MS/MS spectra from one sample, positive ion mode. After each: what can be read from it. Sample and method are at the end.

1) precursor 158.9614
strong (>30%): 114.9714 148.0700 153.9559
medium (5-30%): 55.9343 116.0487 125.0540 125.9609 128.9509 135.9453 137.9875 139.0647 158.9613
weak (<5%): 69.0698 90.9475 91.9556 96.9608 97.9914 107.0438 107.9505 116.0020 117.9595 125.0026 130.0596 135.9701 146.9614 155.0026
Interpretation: Reads as inorganic or metal-containing ion. A better scan would help confirm this. Estimated probability 0.78. Retention time: 5.5 min.

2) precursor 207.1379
strong (>30%): 149.0961 [C10H13O+ loss of C3H6O] 189.1273 [C13H17O+ loss of H2O] 202.0777 207.1380 [C13H19O2+ (precursor)]
medium (5-30%): 107.0490 [C7H7O+] 107.0855 [C8H11+] 109.0648 [C7H9O+ loss of C6H10O] 111.0802 [C7H11O+ loss of C6H8O] 119.0854 [C9H11+ loss of C4H8O2] 121.1012 [C9H13+ loss of C4H6O2] 123.0805 [C8H11O+ loss of C5H8O] 133.1016 [C10H13+ loss of C3H6O2] 147.0804 [C10H11O+ loss of C3H8O] 147.1167 [C11H15+ loss of C2H4O2] 151.0753 [C9H11O2+ loss of C4H8] 161.0123 161.1324 [C12H17+ loss of CH2O2] 165.0914 [C10H13O2+ loss of C3H6] 165.1276 [C11H17O+ loss of C2H2O] 171.1169 [C13H15+ loss of 2 H2O] 203.0829
weak (<5%): 81.0701 85.0647 [C5H9O+] 93.0699 95.0490 95.0855 [C7H11+] 99.0437 104.8663 105.0699 115.9642 123.1170 133.0649 133.9809 161.0964 [C11H13O+ loss of C2H6O] 163.1116 179.1434
Interpretation: Likely formula C13H18O2 ([M+H]+, ion C13H19O2+). Estimated probability 0.81. Retention time: 5.6 min.

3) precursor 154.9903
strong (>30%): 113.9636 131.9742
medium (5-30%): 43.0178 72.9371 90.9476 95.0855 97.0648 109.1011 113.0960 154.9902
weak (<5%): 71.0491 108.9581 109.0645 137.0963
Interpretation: Probably not a sample metabolite as such: iron adduct ion, FeC4H7N2O+. Estimated probability 0.89. Retention time: 5.5 min.

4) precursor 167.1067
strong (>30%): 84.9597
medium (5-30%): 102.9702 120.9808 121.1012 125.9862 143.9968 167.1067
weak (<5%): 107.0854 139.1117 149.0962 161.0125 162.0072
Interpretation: Ion formula probably C10H15O2+. Some main peaks are unassigned, so the spectrum may be mixed. Retention time: 5.3 min.

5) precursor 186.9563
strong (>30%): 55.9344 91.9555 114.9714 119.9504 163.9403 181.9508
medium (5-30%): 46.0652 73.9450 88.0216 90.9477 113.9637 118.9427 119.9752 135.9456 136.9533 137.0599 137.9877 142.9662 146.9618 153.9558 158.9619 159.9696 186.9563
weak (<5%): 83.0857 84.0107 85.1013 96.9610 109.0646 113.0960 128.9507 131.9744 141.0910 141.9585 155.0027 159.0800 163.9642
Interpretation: Reads as inorganic or metal-containing ion. Estimated probability 0.80. Retention time: 5.4 min.

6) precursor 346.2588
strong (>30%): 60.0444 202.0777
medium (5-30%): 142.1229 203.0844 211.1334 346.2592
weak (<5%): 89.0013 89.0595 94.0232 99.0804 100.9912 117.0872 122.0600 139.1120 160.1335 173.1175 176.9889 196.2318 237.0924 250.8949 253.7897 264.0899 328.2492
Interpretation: By mass alone: 142.1229 C8H16NO+, 60.0444 C2H6NO+. Retention time: 5.5 min.

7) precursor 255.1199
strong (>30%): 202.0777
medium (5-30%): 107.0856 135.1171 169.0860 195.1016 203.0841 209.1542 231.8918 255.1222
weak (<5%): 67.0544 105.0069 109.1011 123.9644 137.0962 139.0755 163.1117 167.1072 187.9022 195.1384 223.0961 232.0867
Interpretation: Unassigned. Retention time: 5.4 min.

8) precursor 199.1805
strong (>30%): 74.0964 [C4H12N+] 100.0756 [C5H10NO+ loss of C6H13N] 199.1804 [C11H23N2O+ (precursor)]
medium (5-30%): 106.9919 125.0026 139.0753 158.0030 176.0135
weak (<5%): 71.0491 83.0855 [C6H11+] 93.0693 107.0854 114.9714 117.1020 121.1011 123.0803 130.8382 135.0804 139.1120 163.0749 176.0695 181.0856 181.1223
Interpretation: Tentatively 3-cyclohexyl-1,1-diethylurea, CCN(CC)C(=O)NC1CCCCC1 or a related isomer (C11H22N2O, [M+H]+). Likely class: Organic carbonic acids and derivatives. Estimated probability 0.50. Retention time: 5.5 min.
Structure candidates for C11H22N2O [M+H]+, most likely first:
- 3-cyclohexyl-1,1-diethylurea, CCN(CC)C(=O)NC1CCCCC1 (47%)
- other (53%)

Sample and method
Listed for the study as a whole: Synechococcus, environmental samples
Acquired on: Orbitrap Exploris 480
Material: algal extract only
Method: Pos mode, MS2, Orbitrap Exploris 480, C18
Data set: DOM Interlab Ring Trial LCMS - Lab 26
